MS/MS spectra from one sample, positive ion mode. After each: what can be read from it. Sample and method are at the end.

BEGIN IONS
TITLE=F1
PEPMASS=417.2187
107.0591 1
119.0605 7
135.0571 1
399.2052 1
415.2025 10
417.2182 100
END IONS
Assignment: Candidate ion formulas, none certain: C26H29N2O3+ 0.51. If right, neutral C26H28N2O3, [M+H]+. Under C26H29N2O3+: fragment formulas: 399.2052 C26H27N2O2+, 119.0605 C7H7N2+. RT = 4.4 min

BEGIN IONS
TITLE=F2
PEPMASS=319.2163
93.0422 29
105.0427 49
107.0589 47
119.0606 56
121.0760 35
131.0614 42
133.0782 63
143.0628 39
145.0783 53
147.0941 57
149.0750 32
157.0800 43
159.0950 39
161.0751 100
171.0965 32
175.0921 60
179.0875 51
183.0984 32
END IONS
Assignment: Small ions: 121.0760 C7H9N2+, 119.0606 C7H7N2+. RT = 4.4 min

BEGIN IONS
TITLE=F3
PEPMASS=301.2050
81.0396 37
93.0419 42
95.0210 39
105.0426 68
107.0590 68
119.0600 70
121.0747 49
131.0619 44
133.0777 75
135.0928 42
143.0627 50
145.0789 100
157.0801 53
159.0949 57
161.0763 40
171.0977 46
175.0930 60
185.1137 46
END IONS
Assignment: Not annotated. RT = 4.4 min

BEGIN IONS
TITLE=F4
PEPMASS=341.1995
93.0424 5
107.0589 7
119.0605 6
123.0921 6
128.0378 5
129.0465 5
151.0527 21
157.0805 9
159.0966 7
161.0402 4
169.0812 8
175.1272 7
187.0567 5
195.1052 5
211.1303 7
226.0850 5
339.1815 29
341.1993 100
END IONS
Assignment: Small ions: 123.0921 C7H11N2+, 119.0605 C7H7N2+. RT = 4.4 min

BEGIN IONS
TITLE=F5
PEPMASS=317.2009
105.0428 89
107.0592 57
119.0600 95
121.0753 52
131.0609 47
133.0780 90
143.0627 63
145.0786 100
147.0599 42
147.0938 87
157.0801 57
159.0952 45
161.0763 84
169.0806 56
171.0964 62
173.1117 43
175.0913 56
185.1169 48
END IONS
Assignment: Small ions: 131.0609 C8H7N2+, 119.0600 C7H7N2+. RT = 4.5 min

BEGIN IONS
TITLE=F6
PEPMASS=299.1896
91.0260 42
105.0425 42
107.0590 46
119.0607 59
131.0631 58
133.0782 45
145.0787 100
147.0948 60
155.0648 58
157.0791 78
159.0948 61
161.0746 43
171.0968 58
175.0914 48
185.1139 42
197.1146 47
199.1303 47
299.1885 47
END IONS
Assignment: No annotation. RT = 4.5 min

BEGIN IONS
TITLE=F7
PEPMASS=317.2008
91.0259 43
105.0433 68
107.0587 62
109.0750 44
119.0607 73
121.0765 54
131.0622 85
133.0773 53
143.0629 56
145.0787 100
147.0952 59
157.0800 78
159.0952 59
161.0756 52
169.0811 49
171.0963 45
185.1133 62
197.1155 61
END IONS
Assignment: Small ions: 121.0765 C7H9N2+, 119.0607 C7H7N2+. RT = 4.5 min

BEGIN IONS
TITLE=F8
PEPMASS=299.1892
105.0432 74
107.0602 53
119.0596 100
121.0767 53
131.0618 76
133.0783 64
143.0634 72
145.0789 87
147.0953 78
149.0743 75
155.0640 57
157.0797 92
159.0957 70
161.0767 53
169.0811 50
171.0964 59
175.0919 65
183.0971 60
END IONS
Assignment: Small ions: 107.0602 C6H7N2+. RT = 4.5 min

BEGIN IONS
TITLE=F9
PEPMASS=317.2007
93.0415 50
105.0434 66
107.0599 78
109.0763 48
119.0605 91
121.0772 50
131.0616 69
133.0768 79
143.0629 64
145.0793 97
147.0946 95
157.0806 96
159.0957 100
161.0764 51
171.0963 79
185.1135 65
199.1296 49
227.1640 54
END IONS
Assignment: Small ions: 119.0605 C7H7N2+, 109.0763 C6H9N2+, 107.0599 C6H7N2+. RT = 4.5 min

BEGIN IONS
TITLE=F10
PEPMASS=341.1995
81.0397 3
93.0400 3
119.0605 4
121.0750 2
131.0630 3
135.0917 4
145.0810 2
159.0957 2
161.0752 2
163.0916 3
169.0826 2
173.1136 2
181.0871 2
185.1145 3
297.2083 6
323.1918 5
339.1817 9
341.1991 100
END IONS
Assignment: Mass differences fit CO2 to 297.2083. Small ions: 135.0917 C8H11N2+, 119.0605 C7H7N2+. RT = 4.6 min

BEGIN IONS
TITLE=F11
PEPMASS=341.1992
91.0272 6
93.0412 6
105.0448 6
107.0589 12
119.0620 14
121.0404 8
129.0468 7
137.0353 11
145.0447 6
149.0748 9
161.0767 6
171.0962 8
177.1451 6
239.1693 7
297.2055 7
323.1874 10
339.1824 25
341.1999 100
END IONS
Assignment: Mass differences fit H2O to 323.1874. Small ions: 105.0448 C6H5N2+. RT = 4.6 min

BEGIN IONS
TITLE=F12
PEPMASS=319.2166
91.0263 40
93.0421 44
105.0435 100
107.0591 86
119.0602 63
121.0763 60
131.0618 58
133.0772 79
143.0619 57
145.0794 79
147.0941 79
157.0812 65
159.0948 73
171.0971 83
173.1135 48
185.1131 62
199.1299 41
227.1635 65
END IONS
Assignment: Small ions: 121.0763 C7H9N2+, 119.0602 C7H7N2+. RT = 4.6 min

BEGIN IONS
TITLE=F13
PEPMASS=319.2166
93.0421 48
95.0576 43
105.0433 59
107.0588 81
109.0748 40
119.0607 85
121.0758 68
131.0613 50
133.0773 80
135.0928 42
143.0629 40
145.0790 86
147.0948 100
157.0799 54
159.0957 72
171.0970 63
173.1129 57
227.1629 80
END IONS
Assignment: Small ions: 121.0758 C7H9N2+, 119.0607 C7H7N2+. RT = 4.6 min

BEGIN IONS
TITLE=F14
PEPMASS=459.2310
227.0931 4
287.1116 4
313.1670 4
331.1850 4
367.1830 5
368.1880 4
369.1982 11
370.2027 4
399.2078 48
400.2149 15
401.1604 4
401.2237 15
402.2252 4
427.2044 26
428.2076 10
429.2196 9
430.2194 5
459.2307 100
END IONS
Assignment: Mass differences fit CH2O to 429.2196, CH4O to 427.2044, C2H4O2 to 399.2078. RT = 4.6 min

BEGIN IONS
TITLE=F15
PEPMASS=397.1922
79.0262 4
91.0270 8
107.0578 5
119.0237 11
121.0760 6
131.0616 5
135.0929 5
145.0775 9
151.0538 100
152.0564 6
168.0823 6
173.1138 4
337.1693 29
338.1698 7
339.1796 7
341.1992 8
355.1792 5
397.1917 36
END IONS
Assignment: Mass differences fit C2H4O2 to 337.1693. Small ions: 121.0760 C7H9N2+. RT = 4.6 min

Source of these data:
Sample origin: Sarcophyton glaucum
Mass spectrometer: maXis
Sample: material: soft coral crude extract; strain: S. glaucum clade F; extract: dichloromethane-methanol (1:1); setting: Peleliu; latitude and longitude as deposited: 6.98 N, 134.22 E; method: C18 reverse phase, ESI positive, maXis
Project: Sarcophyton coral samples from Palau
Keywords: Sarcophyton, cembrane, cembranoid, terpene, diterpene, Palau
